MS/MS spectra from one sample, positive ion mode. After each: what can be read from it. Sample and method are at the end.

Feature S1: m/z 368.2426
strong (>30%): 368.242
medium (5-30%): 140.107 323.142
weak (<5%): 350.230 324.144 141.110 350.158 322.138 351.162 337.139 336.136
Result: Losses from the precursor: H2O to 350.230. Peaks explained: 350.230 C20H32NO4+, 140.107 C8H14NO+. Ion formula probably C20H34NO5+. Retention time: 3.8 min.

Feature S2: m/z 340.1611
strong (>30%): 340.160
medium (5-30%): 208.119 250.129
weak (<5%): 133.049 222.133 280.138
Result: Losses from the precursor: C2H4O2 to 280.138, C5H8O4 to 208.119. Main product ions: 280.138 C12H18N5O3+, 250.129 C11H16N5O2+, 208.119 C9H14N5O+, 133.049 C5H9O4+. Ion formula probably C14H22N5O5+. Retention time: 3.9 min.
Possible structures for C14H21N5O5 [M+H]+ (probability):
  OCCCCNc1ncnc2c1ncn2C1OC(CO)C(O)C1O (0.28)
  CCN(CCO)c1ncnc2c1ncn2C1OC(CO)C(O)C1O (0.06)
  CCCCOc1nc(N)nc2c1ncn2C1OC(CO)C(O)C1O (0.05)
  none of these (0.61)

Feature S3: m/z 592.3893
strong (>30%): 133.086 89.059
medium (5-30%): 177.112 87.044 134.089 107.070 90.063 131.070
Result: C26H58NO13+; most likely C26H54O13 as [M+NH4]+. No structure assigned. Likely class: Organooxygen compounds. Retention time: 4.0 min.
Possible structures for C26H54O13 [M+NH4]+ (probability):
  CCOCCOCCOCCOCCOCCOCCOCCOCCOCCOCCOCCOCCO (0.43)
  OCCOCCOCCOCCOCCOCCCCOCCOCCOCCOCCOCCOCCO (0.05)
  none of these (0.52)

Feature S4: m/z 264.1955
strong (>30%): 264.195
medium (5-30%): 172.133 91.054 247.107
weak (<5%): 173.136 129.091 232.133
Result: Fragment formulas: 172.133 C9H18NO2+, 91.054 C7H7+. C16H26NO2+; most likely C16H26NO2 as [M]+. No structure assigned. Retention time: 4.2 min.
Possible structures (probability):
  COC(=O)CCCCC[N+](C)(C)Cc1ccccc1 as [M]+ (in silico) (0.21)
  methyl 6-[benzyl(ethyl)amino]hexanoate, CCN(CCCCCC(=O)OC)Cc1ccccc1 as [M+H]+ (0.09)
  none of these (0.70)

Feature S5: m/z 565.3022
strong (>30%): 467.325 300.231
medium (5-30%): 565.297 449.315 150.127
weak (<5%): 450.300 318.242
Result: Losses from the precursor: H3PO4 to 467.325. By mass alone: 150.127 C10H16N+. Retention time: 4.2 min.

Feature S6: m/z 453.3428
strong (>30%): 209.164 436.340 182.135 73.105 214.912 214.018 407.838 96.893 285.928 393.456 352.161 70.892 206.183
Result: Ion formula C24H45N4O4+; adduct and structure open. This scan alone may not settle the call. Retention time: 4.2 min.

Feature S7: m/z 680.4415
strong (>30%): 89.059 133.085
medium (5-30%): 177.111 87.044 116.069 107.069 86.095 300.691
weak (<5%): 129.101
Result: Peaks explained: 177.111 C8H17O4+, 133.085 C6H13O3+, 89.059 C4H9O2+. Tentatively OCCOCCOCCOCCOCCOCCOCCCCOCCOCCOCCOCCOCCOCCOCCO or a related isomer (C30H62O15, [M+NH4]+). Retention time: 4.2 min.
Possible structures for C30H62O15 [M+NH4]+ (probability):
  CCOCCOCCOCCOCCOCCOCCOCCOCCOCCOCCOCCOCCOCCOCCO (0.30)
  OCCOCCOCCOCCOCCOCCOCCCCOCCOCCOCCOCCOCCOCCOCCO (0.17)
  none of these (0.53)

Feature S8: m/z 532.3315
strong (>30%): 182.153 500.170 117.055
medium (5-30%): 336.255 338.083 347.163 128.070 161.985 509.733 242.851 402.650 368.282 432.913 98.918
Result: Ion formula C23H50NO12+; adduct and structure open. This scan alone may not settle the call. Retention time: 4.3 min.

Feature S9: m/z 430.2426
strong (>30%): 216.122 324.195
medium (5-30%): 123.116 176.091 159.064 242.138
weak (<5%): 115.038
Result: Fragments: 216.122 C10H18NO4+, 176.091 C7H14NO4+, 159.064 C7H11O4+, 123.116 C9H15+. Tentatively COC(=O)CCC(=O)OCCN1C(C)(C)CC(OC(=O)CCC(=O)OC)CC1(C)C (C21H35NO8, [M+H]+). Retention time: 4.3 min.
Possible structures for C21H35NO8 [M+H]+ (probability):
  COC(=O)CCC(=O)OCCN1C(C)(C)CC(OC(=O)CCC(=O)OC)CC1(C)C (0.66)
  CC1(C)CC(OC(=O)CCCC(=O)O)CC(C)(C)N1CCOC(=O)CCCC(=O)O (in silico) (0.03)
  none of these (0.31)

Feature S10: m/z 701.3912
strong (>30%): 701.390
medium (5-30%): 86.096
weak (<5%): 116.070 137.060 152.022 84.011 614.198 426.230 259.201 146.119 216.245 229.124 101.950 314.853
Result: By mass alone: 116.070 C5H10NO2+, 86.096 C5H12N+. Commonly read as 86.096 (leucine or isoleucine immonium), though other structures fit. Retention time: 4.4 min.

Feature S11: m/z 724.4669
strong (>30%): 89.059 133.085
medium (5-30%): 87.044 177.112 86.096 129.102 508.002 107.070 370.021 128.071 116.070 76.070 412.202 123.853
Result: Fragment formulas: 133.085 C6H13O3+, 89.059 C4H9O2+. Ion formula probably C32H70NO16+. Retention time: 4.4 min.
Possible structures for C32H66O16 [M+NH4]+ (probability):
  OCCOCCOCCOCCOCCOCCOCCOCCCCOCCOCCOCCOCCOCCOCCOCCO (in silico) (0.11)
  CCOCCOCCOCCOCCOCCOCCOCCOCCOCCOCCOCCOCCOCCOCCOCCO (0.04)
  none of these (0.85)

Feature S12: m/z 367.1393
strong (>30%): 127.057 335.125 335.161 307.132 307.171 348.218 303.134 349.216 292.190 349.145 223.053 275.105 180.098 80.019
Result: Ion formula probably C18H23O8+. This scan alone may not settle the call. Retention time: 4.4 min.

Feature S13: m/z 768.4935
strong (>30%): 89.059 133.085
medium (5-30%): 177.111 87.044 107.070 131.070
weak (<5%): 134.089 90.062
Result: Peaks explained: 177.111 C8H17O4+, 133.085 C6H13O3+, 89.059 C4H9O2+. C34H74NO17+; most likely C34H70O17 as [M+NH4]+. No structure assigned. Retention time: 4.4 min.
Possible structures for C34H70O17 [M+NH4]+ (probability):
  CCC(CO)(COCCOCCOCCOCCOCCOCCOCCO)COCCOCCOCCOCCOCCOCCOCCO (in silico) (0.07)
  CCC(COCCOCCOCCOCCO)(COCCOCCOCCOCCOCCO)COCCOCCOCCOCCOCCO (in silico) (0.04)
  none of these (0.89)

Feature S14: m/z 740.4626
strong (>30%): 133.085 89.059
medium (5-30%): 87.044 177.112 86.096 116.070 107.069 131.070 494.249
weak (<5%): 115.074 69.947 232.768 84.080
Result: Peaks explained: 133.085 C6H13O3+, 89.059 C4H9O2+. Likely HO-PEG16-OH, OCCOCCOCCOCCOCCOCCOCCOCCOCCOCCOCCOCCOCCOCCOCCOCCO (C32H66O17, [M+NH4]+). Retention time: 4.5 min.
Possible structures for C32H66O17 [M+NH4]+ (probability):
  HO-PEG16-OH, OCCOCCOCCOCCOCCOCCOCCOCCOCCOCCOCCOCCOCCOCCOCCOCCO (0.82)
  none of these (0.18)

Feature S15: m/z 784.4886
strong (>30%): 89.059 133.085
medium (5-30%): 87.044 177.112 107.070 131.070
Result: Fragment formulas: 133.085 C6H13O3+, 89.059 C4H9O2+. Likely HO-PEG17-OH, OCCOCCOCCOCCOCCOCCOCCOCCOCCOCCOCCOCCOCCOCCOCCOCCOCCO (C34H70O18, [M+NH4]+). Likely class: Organooxygen compounds. Retention time: 4.6 min.
Possible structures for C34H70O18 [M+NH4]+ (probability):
  HO-PEG17-OH, OCCOCCOCCOCCOCCOCCOCCOCCOCCOCCOCCOCCOCCOCCOCCOCCOCCO (0.87)
  none of these (0.13)

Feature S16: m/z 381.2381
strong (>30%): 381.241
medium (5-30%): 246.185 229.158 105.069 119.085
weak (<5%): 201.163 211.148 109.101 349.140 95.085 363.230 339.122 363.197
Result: Ranked ion formulas (unconfirmed): C20H33N2O5+ (score 0.86, explains 63%). If right, neutral C20H32N2O5, [M+H]+. Under C20H33N2O5+: main product ions: 246.185 C16H24NO+, 229.158 C16H21O+, 105.069 C8H9+. Retention time: 4.6 min.

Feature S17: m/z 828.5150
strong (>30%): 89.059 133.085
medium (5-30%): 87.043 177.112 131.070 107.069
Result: Peaks explained: 133.085 C6H13O3+, 89.059 C4H9O2+. Tentatively OCCOCCOCCOCCOCCOCCOCCOCCOCCOCCOCCOCCOCCOCCOCCOCCOCCOCCO (C36H74O19, [M+NH4]+). Likely class: Organooxygen compounds. Retention time: 4.7 min.
Possible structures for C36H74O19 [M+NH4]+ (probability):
  OCCOCCOCCOCCOCCOCCOCCOCCOCCOCCOCCOCCOCCOCCOCCOCCOCCOCCO (0.68)
  none of these (0.32)

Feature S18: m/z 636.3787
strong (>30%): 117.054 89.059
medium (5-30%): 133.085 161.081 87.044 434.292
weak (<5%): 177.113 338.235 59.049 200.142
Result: Fragment formulas: 161.081 C7H13O4+, 133.085 C6H13O3+, 117.054 C5H9O3+, 89.059 C4H9O2+, 87.044 C4H7O2+, 59.049 C3H7O+. Likely COC(=O)COCCOCCOCCOCCOCCOCCOCCOCCOCCOCCOCCOCCO (C27H54O15, [M+NH4]+). Retention time: 4.7 min.
Possible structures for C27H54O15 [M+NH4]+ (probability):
  COC(=O)COCCOCCOCCOCCOCCOCCOCCOCCOCCOCCOCCOCCO (0.73)
  O=C(O)CCOCCOCCOCCOCCOCCOCCOCCOCCOCCOCCOCCOCCO (0.06)
  none of these (0.21)

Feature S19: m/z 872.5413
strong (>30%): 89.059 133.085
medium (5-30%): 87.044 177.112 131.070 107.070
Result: Fragments: 177.112 C8H17O4+, 133.085 C6H13O3+, 131.070 C6H11O3+, 107.070 C4H11O3+, 89.059 C4H9O2+, 87.044 C4H7O2+. Likely OCCOCCOCCOCCOCCOCCOCCOCCOCCOCCOCCOCCOCCOCCOCCOCCOCCOCCOCCO (C38H78O20, [M+NH4]+). Retention time: 4.7 min.
Possible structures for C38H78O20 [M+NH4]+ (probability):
  OCCOCCOCCOCCOCCOCCOCCOCCOCCOCCOCCOCCOCCOCCOCCOCCOCCOCCOCCO (0.73)
  none of these (0.27)

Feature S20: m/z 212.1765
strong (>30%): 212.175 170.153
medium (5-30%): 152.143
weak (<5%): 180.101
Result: By mass alone: 170.153 C10H20NO+, 152.143 C10H18N+. Retention time: 4.8 min.

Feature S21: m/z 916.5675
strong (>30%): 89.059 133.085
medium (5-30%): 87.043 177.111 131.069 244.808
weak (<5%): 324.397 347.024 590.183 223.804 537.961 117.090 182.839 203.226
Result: Assigned ions: 133.085 C6H13O3+, 89.059 C4H9O2+. Likely OCCOCCOCCOCCOCCOCCOCCOCCOCCOCCOCCOCCOCCOCCOCCOCCOCCOCCOCCOCCO (C40H82O21, [M+NH4]+). Retention time: 4.8 min.
Possible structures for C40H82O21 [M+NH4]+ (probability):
  OCCOCCOCCOCCOCCOCCOCCOCCOCCOCCOCCOCCOCCOCCOCCOCCOCCOCCOCCOCCO (0.75)
  none of these (0.25)

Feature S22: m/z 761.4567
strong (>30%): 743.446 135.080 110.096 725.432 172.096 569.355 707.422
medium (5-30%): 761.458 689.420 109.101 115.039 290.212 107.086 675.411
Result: Losses from the precursor: H2O to 743.446, 2 H2O to 725.432. Main product ions: 743.446 C41H63N2O10+, 725.432 C41H61N2O9+, 569.355 C33H49N2O6+, 172.096 C8H14NO3+, 135.080 C9H11O+, 110.096 C7H12N+. Ion formula probably C41H65N2O11+. Retention time: 5.0 min.

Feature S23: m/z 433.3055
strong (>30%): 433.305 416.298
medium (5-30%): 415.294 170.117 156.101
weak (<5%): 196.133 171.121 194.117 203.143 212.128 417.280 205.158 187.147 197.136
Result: Losses from the precursor: H2O to 415.294. Assigned ions: 415.294 C25H39N2O3+, 170.117 C9H16NO2+. Ion formula C25H41N2O4+; adduct and structure open. Retention time: 5.0 min.

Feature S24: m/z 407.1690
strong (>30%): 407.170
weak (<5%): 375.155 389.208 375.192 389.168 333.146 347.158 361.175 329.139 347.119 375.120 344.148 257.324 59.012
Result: Ion formula C21H27O8+; adduct and structure open. This scan alone may not settle the call. Retention time: 5.1 min.

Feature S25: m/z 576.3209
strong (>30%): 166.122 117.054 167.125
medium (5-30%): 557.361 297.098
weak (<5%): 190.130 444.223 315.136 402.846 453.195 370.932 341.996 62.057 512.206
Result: Ion formula C24H50NO14+; adduct and structure open. This scan alone may not settle the call. Retention time: 5.2 min.

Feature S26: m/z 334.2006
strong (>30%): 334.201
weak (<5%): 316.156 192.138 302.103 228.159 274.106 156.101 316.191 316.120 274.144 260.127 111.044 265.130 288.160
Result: Fragment formulas: 260.127 C15H18NO3+, 228.159 C12H22NO3+, 192.138 C12H18NO+, 156.101 C8H14NO2+. Ion formula probably C19H28NO4+. Retention time: 5.2 min.

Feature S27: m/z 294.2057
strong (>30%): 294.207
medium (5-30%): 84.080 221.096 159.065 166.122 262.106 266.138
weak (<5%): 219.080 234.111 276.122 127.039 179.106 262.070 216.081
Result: By mass alone: 166.122 C10H16NO+, 127.039 C6H7O3+, 84.080 C5H10N+. Commonly read as 84.080 (lysine or pipecolate immonium), though other structures fit. Retention time: 5.2 min.

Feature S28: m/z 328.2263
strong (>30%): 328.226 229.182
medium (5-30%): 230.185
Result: Ion formula probably C21H30NO2+. Retention time: 5.2 min.

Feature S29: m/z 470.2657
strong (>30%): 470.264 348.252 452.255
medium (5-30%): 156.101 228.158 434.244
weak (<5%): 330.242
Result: Losses from the precursor: H2O to 452.255. By mass alone: 156.101 C8H14NO2+. Ranked ion formulas (unconfirmed): C29H37NNaO3+ (score 0.10, explains 87%). Retention time: 5.3 min.

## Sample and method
MS platform: Q Exactive
Run type: standard
Data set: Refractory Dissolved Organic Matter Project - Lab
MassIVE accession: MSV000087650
